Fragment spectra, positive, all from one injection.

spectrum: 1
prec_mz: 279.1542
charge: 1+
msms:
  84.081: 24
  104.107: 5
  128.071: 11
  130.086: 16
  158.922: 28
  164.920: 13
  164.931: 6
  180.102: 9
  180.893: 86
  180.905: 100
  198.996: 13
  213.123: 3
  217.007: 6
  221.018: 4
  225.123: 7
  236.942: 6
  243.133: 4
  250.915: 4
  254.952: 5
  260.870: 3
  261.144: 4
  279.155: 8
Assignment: By mass alone: 130.086 C6H12NO2+, 128.071 C6H10NO2+, 84.081 C5H10N+. Often a marker: 84.081 (lysine or pipecolate immonium); isomers are possible. Formula: undetermined. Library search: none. tR 0.2 min.

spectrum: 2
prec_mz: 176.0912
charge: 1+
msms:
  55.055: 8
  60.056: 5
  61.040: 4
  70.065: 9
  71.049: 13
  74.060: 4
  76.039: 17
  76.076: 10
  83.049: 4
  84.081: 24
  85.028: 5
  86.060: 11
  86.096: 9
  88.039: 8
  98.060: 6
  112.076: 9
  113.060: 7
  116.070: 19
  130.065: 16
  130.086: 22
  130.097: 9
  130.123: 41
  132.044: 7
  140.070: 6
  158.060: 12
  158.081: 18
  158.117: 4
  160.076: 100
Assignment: C7H14NO4+; most likely C7H13NO4 as [M+H]+. No structure assigned. Much of the strong signal is not assigned to this ion. tR 0.5 min.

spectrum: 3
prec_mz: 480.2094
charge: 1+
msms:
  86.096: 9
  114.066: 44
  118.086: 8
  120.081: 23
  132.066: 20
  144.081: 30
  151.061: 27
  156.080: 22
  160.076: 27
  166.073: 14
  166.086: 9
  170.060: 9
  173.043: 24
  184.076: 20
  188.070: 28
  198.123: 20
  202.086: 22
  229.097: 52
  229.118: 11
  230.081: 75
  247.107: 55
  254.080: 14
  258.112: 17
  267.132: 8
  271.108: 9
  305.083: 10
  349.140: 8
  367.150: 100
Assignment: By mass alone: 156.080 C11H10N+, 151.061 C6H7N4O+, 144.081 C10H10N+, 132.066 C5H10NO3+, 120.081 C8H10N+, 118.086 C5H12NO2+, 114.066 C4H8N3O+, 86.096 C5H12N+. Often a marker: 120.081 (phenylalanine immonium); isomers are possible. Formula: undetermined. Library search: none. tR 0.5 min.

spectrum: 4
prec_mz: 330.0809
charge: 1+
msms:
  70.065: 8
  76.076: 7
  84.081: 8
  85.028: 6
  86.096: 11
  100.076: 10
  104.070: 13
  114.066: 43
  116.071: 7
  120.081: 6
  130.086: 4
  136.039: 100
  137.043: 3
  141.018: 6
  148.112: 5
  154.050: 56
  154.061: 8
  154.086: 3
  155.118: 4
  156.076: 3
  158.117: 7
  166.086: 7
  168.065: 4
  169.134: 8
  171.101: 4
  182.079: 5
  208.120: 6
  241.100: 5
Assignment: Ion formula probably C13H16NO9+. Estimated probability 0.60. tR 0.5 min.
Peaks: 70.065 C4H8N+; 76.076 C3H10NO+; 84.081 C5H10N+; 85.028 C4H5O2+; 86.096 C5H12N+; 100.076 C5H10NO+; 104.070 C4H10NO2+; 120.081 C8H10N+; 136.039 C7H6NO2+ (loss of C6H10O7); 141.018 C6H5O4+ (loss of C7H11NO5); 154.050 C7H8NO3+ (loss of C6H8O6); 166.086 C9H12NO2+ (loss of C4H4O7); 168.065 C8H10NO3+ (loss of C5H6O6)

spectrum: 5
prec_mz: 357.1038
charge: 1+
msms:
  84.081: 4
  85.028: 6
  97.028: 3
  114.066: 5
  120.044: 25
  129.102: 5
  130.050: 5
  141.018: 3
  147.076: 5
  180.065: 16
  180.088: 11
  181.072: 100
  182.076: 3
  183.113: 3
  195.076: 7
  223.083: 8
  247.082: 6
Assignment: C13H17N4O8+; most likely C13H16N4O8 as [M+H]+. No structure assigned. Estimated probability 0.76. tR 0.5 min.
Peaks: 85.028 C4H5O2+; 114.066 C4H8N3O+; 120.044 C7H6NO+; 129.102 C6H13N2O+; 130.050 C5H8NO3+; 147.076 C5H11N2O3+; 180.065 C9H10NO3+ (loss of C4H7N3O5); 181.072 C7H9N4O2+ (loss of C6H8O6); 195.076 C9H11N2O3+ (loss of C4H6N2O5); 223.083 C9H11N4O3+ (loss of C4H6O5)

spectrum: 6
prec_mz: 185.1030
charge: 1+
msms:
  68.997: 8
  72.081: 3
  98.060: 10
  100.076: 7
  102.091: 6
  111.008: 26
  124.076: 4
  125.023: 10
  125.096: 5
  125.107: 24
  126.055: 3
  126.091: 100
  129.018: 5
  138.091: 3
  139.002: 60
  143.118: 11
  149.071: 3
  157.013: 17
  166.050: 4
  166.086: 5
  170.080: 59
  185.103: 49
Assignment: Ion formula probably C7H13N4O2+. tR 0.6 min.

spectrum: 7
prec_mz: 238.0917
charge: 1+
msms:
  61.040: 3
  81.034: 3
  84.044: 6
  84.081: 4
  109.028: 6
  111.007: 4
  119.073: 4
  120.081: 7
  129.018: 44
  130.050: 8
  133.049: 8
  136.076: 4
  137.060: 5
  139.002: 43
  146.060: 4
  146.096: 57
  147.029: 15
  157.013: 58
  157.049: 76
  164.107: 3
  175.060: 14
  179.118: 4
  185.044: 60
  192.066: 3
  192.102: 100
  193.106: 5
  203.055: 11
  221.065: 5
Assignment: Ion formula probably C8H16NO7+. Estimated probability 0.59. tR 0.6 min.
Peaks: 84.044 C4H6NO+ (loss of C4H10O6); 109.028 C6H5O2+ (loss of C2H11NO5); 111.007 C5H3O3+ (loss of C3H13NO4); 129.018 C5H5O4+ (loss of C3H11NO3); 130.050 C5H8NO3+ (loss of C3H8O4); 133.049 C5H9O4+ (loss of C3H7NO3); 147.029 C5H7O5+ (loss of C3H9NO2); 157.013 C6H5O5+ (loss of C2H11NO2); 157.049 C7H9O4+ (loss of CH7NO3); 175.060 C7H11O5+ (loss of CH5NO2); 185.044 C8H9O5+ (loss of 2 H2O + NH3); 203.055 C8H11O6+ (loss of H2O + NH3); 221.065 C8H13O7+ (loss of NH3)

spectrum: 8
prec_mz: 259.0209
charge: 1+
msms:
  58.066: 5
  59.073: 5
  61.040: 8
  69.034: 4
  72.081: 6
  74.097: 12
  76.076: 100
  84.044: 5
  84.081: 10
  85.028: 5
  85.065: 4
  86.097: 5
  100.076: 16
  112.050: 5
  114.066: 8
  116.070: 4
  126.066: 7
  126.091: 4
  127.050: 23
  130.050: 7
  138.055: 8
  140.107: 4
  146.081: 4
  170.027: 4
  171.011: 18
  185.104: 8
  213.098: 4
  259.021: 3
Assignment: By mass alone: 130.050 C5H8NO3+, 127.050 C5H7N2O2+, 126.066 C5H8N3O+, 84.044 C4H6NO+. Formula: undetermined. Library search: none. tR 0.6 min.

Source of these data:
Sample origin: Homo sapiens
Acquired on: Q Exactive
This injection: clinical group: no diabetes, overweight; material: urine; method: C18 RP-UHPLC, positive mode, Q Exactive
Data set: IIN - Seed Urine Data
